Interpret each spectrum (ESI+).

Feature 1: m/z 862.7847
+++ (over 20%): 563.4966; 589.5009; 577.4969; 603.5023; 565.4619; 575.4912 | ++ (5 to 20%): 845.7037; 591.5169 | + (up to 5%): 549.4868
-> Ion formula C54H104NO6+; adduct and structure open. Some main peaks are unassigned, so the spectrum may be mixed. RT = 27.8 min

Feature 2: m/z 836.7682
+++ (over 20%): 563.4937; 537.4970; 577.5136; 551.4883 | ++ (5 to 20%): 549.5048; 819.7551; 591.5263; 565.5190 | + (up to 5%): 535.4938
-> Ion formula C52H102NO6+; adduct and structure open. A better scan would help confirm this. RT = 27.8 min

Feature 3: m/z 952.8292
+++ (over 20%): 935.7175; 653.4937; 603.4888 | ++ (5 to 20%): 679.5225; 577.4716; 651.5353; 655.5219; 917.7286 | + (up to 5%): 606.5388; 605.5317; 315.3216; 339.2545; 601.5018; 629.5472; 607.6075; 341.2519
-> Best ion formula, uncertain: C61H110NO6+. A better scan would help confirm this. Some main peaks are unassigned, so the spectrum may be mixed. RT = 27.9 min

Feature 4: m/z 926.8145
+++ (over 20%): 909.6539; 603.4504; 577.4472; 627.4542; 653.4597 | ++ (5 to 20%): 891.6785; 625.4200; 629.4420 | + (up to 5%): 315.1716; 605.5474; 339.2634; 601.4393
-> Ion formula C59H108NO6+; adduct and structure open. A better scan would help confirm this. Some main peaks are unassigned, so the spectrum may be mixed. RT = 27.9 min

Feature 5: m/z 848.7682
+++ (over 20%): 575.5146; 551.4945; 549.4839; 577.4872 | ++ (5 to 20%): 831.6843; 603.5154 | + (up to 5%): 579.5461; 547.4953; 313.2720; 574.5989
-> Ion formula C53H102NO6+; adduct and structure open. A better scan would help confirm this. RT = 27.9 min

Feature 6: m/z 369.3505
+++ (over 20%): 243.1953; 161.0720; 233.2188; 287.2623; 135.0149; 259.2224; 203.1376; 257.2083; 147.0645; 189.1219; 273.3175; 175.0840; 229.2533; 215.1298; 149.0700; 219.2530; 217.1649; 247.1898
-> Best ion formula, uncertain: C27H45+. A better scan would help confirm this. Some main peaks are unassigned, so the spectrum may be mixed. RT = 27.9 min

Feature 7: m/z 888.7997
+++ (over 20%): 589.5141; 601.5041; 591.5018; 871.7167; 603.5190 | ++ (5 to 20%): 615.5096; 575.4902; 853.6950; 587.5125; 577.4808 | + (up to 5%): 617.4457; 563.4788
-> Ion formula C56H106NO6+; adduct and structure open. RT = 27.9 min

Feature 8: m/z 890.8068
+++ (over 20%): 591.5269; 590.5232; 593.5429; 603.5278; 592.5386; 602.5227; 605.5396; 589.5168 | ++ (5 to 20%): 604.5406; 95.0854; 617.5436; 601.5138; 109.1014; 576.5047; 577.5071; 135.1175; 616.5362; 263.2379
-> Best ion formula, uncertain: C56H106NO6+. The selected precursor is its M+2 isotope peak. RT = 27.9 min

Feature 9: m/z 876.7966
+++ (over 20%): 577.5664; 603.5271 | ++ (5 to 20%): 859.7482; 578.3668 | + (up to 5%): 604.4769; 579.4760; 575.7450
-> Ion formula C55H106NO6+; adduct and structure open. A better scan would help confirm this. RT = 28.0 min

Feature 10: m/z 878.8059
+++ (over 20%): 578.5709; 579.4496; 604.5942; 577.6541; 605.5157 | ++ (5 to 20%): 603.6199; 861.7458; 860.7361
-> Best ion formula, uncertain: C55H106NO6+. The selected precursor is its M+2 isotope peak. RT = 28.0 min

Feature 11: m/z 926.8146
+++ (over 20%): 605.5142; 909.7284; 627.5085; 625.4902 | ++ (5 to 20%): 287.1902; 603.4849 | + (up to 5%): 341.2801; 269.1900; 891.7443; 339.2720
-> Best ion formula, uncertain: C59H108NO6+. RT = 28.0 min

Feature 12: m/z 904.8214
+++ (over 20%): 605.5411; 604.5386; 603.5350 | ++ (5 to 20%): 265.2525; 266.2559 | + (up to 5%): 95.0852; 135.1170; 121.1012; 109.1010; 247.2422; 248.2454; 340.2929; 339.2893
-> Ion formula C57H108NO6+; adduct and structure open. The selected precursor is its M+2 isotope peak. RT = 28.0 min

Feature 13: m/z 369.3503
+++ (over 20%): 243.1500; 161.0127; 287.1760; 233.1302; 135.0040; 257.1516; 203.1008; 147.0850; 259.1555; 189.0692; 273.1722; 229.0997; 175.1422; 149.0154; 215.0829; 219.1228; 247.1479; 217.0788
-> Ion formula C27H45+; adduct and structure open. A better scan would help confirm this. Some main peaks are unassigned, so the spectrum may be mixed. RT = 28.1 min

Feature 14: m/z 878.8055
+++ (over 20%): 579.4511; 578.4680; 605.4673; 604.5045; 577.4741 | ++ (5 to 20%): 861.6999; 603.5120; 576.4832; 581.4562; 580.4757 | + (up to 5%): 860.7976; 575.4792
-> Best ion formula, uncertain: C55H106NO6+. The selected precursor is its M+2 isotope peak. RT = 28.1 min

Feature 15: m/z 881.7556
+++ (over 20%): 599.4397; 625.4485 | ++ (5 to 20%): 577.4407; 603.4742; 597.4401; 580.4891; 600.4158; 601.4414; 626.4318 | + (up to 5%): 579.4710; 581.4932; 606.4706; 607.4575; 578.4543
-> Ion formula C55H102NaO6+; adduct and structure open. A better scan would help confirm this. Some main peaks are unassigned, so the spectrum may be mixed. RT = 28.1 min

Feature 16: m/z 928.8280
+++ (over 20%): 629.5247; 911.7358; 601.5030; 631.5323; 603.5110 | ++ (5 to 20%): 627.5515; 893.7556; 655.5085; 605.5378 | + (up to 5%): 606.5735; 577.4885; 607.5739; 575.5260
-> Ion formula C59H110NO6+; adduct and structure open. A better scan would help confirm this. Some main peaks are unassigned, so the spectrum may be mixed. RT = 28.1 min

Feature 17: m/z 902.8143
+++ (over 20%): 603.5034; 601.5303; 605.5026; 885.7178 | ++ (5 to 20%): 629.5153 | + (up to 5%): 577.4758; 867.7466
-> Best ion formula, uncertain: C57H108NO6+. RT = 28.2 min

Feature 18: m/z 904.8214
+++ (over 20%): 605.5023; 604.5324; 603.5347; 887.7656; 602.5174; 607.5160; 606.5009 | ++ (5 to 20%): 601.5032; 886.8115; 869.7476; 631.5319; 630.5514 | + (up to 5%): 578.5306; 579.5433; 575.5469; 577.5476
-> Best ion formula, uncertain: C57H108NO6+. The selected precursor is its M+2 isotope peak. RT = 28.2 min

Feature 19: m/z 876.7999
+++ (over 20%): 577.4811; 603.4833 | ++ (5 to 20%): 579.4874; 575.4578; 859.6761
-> Best ion formula, uncertain: C55H106NO6+. RT = 28.2 min

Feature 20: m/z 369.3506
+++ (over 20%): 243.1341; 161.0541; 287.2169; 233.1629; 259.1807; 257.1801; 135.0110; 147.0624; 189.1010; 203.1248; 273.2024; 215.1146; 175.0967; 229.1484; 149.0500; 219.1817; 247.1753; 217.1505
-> Ion formula C27H45+; adduct and structure open. A better scan would help confirm this. Some main peaks are unassigned, so the spectrum may be mixed. RT = 28.2 min

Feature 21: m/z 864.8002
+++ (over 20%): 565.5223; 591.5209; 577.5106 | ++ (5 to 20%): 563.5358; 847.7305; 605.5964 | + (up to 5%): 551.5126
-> Ion formula C54H106NO6+; adduct and structure open. A better scan would help confirm this. RT = 28.2 min

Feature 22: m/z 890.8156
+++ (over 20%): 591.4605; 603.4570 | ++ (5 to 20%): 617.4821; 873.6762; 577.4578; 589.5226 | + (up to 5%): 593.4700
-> Ion formula C56H108NO6+; adduct and structure open. A better scan would help confirm this. Some main peaks are unassigned, so the spectrum may be mixed. RT = 28.2 min

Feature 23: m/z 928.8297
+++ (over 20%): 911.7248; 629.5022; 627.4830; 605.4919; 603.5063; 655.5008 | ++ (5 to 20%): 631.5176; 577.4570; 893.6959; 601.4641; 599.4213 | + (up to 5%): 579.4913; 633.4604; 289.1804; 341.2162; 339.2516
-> Best ion formula, uncertain: C59H110NO6+. Some main peaks are unassigned, so the spectrum may be mixed. RT = 28.3 min

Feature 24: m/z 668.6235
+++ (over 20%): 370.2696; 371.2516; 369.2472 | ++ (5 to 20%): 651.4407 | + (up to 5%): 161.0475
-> Best ion formula, uncertain: C45H80NO2+. The selected precursor is its M+2 isotope peak. RT = 28.3 min

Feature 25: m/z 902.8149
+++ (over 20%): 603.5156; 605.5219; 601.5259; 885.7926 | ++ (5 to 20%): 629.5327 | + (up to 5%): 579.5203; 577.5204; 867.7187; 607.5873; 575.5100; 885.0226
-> Ion formula C57H108NO6+; adduct and structure open. A better scan would help confirm this. Some main peaks are unassigned, so the spectrum may be mixed. RT = 28.4 min

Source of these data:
Mass spectrometer: LTQ Velos ETD
Study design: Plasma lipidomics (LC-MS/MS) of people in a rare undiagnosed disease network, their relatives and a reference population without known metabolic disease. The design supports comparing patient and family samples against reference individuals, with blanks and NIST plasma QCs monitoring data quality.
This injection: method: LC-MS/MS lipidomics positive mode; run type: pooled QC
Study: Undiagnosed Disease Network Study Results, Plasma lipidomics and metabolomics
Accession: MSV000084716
